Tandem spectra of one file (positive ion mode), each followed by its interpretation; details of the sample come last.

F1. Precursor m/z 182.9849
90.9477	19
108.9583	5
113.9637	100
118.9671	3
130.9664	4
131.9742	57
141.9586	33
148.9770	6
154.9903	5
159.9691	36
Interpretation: Reads as inorganic or metal-containing ion. (p = 0.80). Observed at 5.7 min.

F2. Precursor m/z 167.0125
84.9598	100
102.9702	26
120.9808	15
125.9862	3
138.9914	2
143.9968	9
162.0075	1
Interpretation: Reads as inorganic or metal-containing ion. (p = 0.80). Observed at 5.7 min.

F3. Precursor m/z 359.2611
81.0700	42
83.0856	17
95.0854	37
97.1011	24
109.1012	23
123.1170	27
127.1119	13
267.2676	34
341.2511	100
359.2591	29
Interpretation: Best ion formula, uncertain: C20H39O3S+. (p = 0.51). Observed at 5.6 min.
Peak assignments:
- 81.0700 = C6H9+
- 83.0856 = C6H11+
- 95.0854 = C7H11+
- 97.1011 = C7H13+
- 109.1012 = C8H13+
- 123.1170 = C9H15+
- 127.1119 = C8H15O+
- 267.2676 = C18H35O+ loss of C2H4O2S
- 341.2511 = C20H37O2S+ loss of H2O
- 359.2591 = precursor

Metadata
Source: Homo sapiens
Instrument: Q Exactive
Sample: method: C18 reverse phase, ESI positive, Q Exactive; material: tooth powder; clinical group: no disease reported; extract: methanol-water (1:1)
Project: phase2 1000 teeth
